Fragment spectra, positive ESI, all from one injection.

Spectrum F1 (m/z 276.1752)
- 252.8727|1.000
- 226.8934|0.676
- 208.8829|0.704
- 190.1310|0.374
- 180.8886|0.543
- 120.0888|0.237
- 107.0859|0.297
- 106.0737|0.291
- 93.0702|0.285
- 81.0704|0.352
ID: Composition C20H22N+; not identified further. This scan alone may not settle the call. Some main peaks are unassigned, so the spectrum may be mixed. Eluted at 279 s.

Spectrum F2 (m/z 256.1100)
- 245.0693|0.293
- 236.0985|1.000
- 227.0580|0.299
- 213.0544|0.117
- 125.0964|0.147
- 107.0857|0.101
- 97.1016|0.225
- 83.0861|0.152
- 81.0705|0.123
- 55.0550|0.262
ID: Tentative composition C13H19ClNO2+. This scan alone may not settle the call. Some main peaks are unassigned, so the spectrum may be mixed. Eluted at 287 s.

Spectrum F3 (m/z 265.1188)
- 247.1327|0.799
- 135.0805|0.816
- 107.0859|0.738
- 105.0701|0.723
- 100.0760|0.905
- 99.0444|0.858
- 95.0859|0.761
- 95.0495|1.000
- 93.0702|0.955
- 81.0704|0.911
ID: Likely Phenylacetylglutamine, NC(=O)CCC(NC(=O)Cc1ccccc1)C(=O)O (C13H16N2O4, [M+H]+). This scan alone may not settle the call. Eluted at 301 s.
Peak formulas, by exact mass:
81.0704 = C6H9+
93.0702 = C7H9+ (*Cc1ccccc1)
95.0495 = C6H7O+
95.0859 = C7H11+
99.0444 = C5H7O2+
100.0760 = C5H10NO+
105.0701 = C8H9+
107.0859 = C8H11+
135.0805 = C9H11O+
Possible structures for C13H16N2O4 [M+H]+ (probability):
Phenylacetylglutamine, NC(=O)CCC(NC(=O)Cc1ccccc1)C(=O)O 0.75
none of these 0.25

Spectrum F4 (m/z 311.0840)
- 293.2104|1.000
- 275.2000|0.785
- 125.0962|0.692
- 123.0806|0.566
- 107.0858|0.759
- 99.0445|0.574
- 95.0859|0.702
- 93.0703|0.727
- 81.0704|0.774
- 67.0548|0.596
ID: Small ions: 107.0858 C8H11+, 95.0859 C7H11+, 93.0703 C7H9+, 81.0704 C6H9+, 67.0548 C5H7+. No formula scored well. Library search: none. Eluted at 318 s.

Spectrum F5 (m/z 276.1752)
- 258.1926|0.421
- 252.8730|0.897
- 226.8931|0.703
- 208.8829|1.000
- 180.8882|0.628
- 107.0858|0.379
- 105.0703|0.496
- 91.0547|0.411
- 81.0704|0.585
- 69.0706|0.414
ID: Tentative composition C20H22N+. This scan alone may not settle the call. Eluted at 322 s.

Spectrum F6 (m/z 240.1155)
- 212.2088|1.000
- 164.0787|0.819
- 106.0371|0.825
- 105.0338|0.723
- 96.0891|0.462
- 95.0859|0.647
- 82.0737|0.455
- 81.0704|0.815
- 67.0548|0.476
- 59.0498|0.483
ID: Tentative composition C13H19ClNO+. This scan alone may not settle the call. Eluted at 323 s.

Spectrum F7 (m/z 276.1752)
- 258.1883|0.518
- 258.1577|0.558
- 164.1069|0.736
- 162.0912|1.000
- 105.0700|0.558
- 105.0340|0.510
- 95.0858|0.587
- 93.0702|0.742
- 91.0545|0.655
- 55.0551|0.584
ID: Tentative composition C20H22N+. This scan alone may not settle the call. Eluted at 357 s.

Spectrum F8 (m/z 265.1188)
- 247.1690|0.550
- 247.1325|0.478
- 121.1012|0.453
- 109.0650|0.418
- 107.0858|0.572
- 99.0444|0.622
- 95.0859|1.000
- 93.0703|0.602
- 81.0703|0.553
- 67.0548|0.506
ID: Tentative composition C13H17N2O4+. This scan alone may not settle the call. Eluted at 362 s.
Peak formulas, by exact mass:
67.0548 = C5H7+
81.0703 = C6H9+
93.0703 = C7H9+
95.0859 = C7H11+
99.0444 = C5H7O2+
107.0858 = C8H11+
109.0650 = C7H9O+
Possible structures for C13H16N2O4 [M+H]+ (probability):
Phenylacetylglutamine, NC(=O)CCC(NC(=O)Cc1ccccc1)C(=O)O 0.18
none of these 0.82

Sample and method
Source given for the study: chemicals
Acquired on: Q Exactive Plus
Study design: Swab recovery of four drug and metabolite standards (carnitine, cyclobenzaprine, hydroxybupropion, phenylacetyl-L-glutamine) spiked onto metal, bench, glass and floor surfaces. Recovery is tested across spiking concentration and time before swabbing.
Dose: 0.00005 uM
Time: 40320 min
Material: hydroxybupropion
Setting: Metal surface
Data set: Swabbing Project Massive Documents data
Tags: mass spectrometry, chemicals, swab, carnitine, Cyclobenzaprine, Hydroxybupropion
